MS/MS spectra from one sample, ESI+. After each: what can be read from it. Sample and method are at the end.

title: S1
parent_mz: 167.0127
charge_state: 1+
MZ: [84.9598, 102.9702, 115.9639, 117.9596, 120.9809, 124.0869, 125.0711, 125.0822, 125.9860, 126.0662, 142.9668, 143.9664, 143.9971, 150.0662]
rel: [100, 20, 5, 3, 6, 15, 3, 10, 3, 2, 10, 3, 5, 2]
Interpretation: Reads as inorganic or metal-containing ion. Retention 6.7 min.

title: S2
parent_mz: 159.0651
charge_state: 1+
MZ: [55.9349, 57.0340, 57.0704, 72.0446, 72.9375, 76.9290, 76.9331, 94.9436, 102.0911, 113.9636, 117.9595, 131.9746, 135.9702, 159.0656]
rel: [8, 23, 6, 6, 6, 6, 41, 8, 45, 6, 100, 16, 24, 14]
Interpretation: Ion formula probably C7H11O4+. This scan alone may not settle the call. Retention 6.7 min.

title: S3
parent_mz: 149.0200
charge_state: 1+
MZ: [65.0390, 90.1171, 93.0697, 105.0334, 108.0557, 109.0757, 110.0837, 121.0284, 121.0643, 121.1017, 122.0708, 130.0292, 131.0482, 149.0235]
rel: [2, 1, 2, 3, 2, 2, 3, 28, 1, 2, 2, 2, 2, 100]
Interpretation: By mass alone: 65.0390 C5H5+. Retention 6.7 min.

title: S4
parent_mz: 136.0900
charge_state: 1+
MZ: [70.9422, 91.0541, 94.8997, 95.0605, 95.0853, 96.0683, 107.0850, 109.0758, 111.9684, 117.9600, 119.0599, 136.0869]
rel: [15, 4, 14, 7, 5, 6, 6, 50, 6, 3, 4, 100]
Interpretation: By mass alone: 95.0853 C7H11+, 91.0541 C7H7+. Retention 6.7 min.

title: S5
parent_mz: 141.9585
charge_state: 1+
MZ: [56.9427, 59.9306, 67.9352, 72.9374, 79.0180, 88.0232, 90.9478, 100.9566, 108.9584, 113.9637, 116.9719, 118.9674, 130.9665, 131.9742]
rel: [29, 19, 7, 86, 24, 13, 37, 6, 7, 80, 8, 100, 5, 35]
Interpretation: Reads as inorganic or metal-containing ion. Retention 6.7 min.

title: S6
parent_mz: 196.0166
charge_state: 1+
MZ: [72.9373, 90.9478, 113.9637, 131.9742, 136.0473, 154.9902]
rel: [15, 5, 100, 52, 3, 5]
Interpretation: Reads as inorganic or metal-containing ion. Retention 6.8 min.

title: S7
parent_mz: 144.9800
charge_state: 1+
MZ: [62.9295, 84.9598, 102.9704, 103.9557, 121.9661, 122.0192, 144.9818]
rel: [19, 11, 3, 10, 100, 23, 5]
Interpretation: Reads as inorganic or metal-containing ion. Retention 6.8 min.

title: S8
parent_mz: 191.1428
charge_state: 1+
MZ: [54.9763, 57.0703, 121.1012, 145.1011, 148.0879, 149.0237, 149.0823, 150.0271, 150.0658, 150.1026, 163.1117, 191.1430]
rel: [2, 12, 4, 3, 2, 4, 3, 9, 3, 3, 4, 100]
ann: [null, "C4H9+", "C9H13+", "C11H13+", "C10H12O+•", null, null, null, null, null, "C11H15O+", "precursor"]
Interpretation: Ion formula probably C13H19O+. Retention 6.8 min.

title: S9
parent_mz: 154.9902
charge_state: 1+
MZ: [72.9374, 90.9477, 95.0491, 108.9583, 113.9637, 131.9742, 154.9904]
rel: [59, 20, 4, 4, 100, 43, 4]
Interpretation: Reads as inorganic or metal-containing ion. Retention 6.8 min.

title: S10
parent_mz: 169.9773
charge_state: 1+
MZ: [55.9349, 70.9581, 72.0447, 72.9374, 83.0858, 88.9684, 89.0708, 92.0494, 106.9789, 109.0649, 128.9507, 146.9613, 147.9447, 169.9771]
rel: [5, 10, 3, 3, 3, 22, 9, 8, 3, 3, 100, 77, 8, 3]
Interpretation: Reads as inorganic or metal-containing ion. Retention 6.8 min.

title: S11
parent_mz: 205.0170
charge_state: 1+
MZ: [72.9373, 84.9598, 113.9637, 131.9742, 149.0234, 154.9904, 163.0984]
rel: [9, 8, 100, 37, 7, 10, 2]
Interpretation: Reads as inorganic or metal-containing ion. Retention 6.8 min.

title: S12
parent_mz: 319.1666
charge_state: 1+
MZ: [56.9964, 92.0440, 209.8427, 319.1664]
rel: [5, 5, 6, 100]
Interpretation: Ion formula probably C20H24NaO2+. Retention 6.8 min.

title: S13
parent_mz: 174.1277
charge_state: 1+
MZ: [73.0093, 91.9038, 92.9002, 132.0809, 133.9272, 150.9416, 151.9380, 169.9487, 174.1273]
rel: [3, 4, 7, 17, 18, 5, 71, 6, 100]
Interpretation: Ion formula probably C12H16N+. Retention 6.9 min.

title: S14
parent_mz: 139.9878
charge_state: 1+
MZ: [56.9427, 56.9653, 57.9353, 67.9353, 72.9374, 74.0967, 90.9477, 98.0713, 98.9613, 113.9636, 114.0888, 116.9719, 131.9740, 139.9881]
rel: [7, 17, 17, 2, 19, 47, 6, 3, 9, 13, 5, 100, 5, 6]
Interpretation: Reads as inorganic or metal-containing ion. Retention 7.0 min.

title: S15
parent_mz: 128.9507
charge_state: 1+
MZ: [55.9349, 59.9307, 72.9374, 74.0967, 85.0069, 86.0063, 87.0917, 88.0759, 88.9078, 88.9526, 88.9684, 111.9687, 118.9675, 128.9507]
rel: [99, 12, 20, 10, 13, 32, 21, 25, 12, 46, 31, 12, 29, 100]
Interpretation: Reads as inorganic or metal-containing ion. Retention 7.0 min.

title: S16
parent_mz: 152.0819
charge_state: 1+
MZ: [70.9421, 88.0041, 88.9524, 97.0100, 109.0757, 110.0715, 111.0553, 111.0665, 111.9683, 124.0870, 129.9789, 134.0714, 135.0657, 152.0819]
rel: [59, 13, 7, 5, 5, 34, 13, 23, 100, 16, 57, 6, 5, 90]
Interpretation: Ion formula probably C7H10N3O+. This spectrum alone may not be enough to confirm it. Retention 7.0 min.

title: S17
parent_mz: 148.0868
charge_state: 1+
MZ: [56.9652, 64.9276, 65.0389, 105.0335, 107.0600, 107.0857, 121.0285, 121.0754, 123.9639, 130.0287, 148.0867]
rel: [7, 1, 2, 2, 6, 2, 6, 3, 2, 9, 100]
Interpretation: The ion is C8H10N3+. This scan alone may not settle the call. Retention 7.0 min.

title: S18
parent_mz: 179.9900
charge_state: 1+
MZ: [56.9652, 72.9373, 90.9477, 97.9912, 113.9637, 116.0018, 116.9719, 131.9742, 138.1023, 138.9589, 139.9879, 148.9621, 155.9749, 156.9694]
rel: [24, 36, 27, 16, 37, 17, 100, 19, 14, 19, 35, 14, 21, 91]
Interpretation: Reads as inorganic or metal-containing ion. Retention 7.1 min.

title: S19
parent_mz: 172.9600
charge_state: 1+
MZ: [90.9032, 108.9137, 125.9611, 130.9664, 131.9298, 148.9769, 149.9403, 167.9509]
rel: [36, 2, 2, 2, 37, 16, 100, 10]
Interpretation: Reads as inorganic or metal-containing ion. Retention 7.2 min.

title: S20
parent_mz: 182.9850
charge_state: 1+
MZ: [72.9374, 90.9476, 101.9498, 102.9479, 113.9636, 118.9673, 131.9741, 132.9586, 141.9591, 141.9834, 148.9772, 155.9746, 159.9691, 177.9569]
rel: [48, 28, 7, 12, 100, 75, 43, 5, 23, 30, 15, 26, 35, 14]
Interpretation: Reads as inorganic or metal-containing ion. Retention 7.2 min.

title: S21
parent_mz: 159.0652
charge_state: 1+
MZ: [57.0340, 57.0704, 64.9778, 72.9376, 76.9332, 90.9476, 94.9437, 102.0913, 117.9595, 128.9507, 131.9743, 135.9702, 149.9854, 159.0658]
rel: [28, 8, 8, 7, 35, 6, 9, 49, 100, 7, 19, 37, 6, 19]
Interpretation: Ion formula probably C7H11O4+. This scan alone may not settle the call. Retention 7.2 min.

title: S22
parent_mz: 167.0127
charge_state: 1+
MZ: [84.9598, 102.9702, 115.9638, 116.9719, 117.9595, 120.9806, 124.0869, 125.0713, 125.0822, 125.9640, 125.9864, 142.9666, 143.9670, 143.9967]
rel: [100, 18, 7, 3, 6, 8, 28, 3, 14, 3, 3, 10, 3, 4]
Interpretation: Reads as inorganic or metal-containing ion. Retention 7.2 min.

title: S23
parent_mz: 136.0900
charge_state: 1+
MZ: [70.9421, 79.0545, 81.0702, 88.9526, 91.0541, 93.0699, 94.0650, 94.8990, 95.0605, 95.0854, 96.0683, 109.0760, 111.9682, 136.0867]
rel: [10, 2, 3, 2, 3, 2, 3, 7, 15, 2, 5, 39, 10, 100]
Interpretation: By mass alone: 95.0854 C7H11+, 93.0699 C7H9+, 91.0541 C7H7+, 81.0702 C6H9+, 79.0545 C6H7+. Retention 7.2 min.

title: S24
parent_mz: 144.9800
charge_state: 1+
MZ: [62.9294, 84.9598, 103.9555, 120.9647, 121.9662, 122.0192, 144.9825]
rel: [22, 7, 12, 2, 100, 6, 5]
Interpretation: Reads as inorganic or metal-containing ion. Retention 7.3 min.

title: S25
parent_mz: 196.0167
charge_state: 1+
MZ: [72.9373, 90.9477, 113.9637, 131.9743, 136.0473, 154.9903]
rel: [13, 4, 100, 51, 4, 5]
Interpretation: Reads as inorganic or metal-containing ion. Retention 7.3 min.

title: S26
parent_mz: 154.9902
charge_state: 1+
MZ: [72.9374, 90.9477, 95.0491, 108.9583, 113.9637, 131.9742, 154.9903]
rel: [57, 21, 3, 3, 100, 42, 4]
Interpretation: Reads as inorganic or metal-containing ion. Retention 7.3 min.

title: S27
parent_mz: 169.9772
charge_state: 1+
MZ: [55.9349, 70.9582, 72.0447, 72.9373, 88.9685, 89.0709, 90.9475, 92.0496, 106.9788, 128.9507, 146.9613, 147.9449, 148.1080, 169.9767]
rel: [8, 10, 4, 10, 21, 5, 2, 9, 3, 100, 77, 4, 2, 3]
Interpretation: Reads as inorganic or metal-containing ion. Retention 7.3 min.

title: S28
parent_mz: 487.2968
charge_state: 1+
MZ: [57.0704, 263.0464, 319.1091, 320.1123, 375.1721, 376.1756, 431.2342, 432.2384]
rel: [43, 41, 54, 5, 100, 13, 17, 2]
ann: ["C4H9+", "C13H12O4P+", "C17H20O4P+", null, "C21H28O4P+", null, "C25H36O4P+", null]
Interpretation: [M+H]+ of C29H43O4P; best candidate, uncertain: CC(C)(C)c1cc2c(c(C(C)(C)C)c1)OP(=O)(O)Oc1c(cc(C(C)(C)C)cc1C(C)(C)C)C2. Class: Organic phosphoric acids and derivatives. Retention 7.4 min.
Structure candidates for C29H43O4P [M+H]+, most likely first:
0.53 CC(C)(C)c1cc2c(c(C(C)(C)C)c1)OP(=O)(O)Oc1c(cc(C(C)(C)C)cc1C(C)(C)C)C2
0.04 CC(C)(C)c1ccc2c(C(C)(C)C)c1Cc1c(C(C)(C)C)ccc(c1C(C)(C)C)OP(=O)(O)O2
0.04 COP1(=O)Oc2c(cc(C(C)(C)C)cc2C(C)(C)C)-c2cc(C(C)(C)C)cc(C(C)(C)C)c2O1
0.04 CC(C)(C)c1cc2c(c(C(C)(C)C)c1)Cc1c(cc(C(C)(C)C)cc1C(C)(C)C)OP(=O)(O)O2
0.35 other

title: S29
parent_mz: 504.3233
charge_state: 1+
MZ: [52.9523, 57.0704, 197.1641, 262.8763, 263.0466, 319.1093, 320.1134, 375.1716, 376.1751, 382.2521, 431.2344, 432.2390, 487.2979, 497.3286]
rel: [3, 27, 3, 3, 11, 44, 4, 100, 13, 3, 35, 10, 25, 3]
ann: [null, "C4H9+", null, null, "C13H12O4P+", "C17H20O4P+", null, "C21H28O4P+", null, null, "C25H36O4P+", null, "C29H44O4P+", null]
Interpretation: [M+NH4]+ of C29H43O4P; best candidate, uncertain: CC(C)(C)c1cc2c(c(C(C)(C)C)c1)OP(=O)(O)Oc1c(cc(C(C)(C)C)cc1C(C)(C)C)C2. Retention 7.4 min.
Structure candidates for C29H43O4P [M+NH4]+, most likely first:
0.61 CC(C)(C)c1cc2c(c(C(C)(C)C)c1)OP(=O)(O)Oc1c(cc(C(C)(C)C)cc1C(C)(C)C)C2
0.39 other

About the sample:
Instrument: Q Exactive
Sample: run type: blank
Project: SEED - Saliva Dataset
Keywords: saliva, human, SEED
Accession: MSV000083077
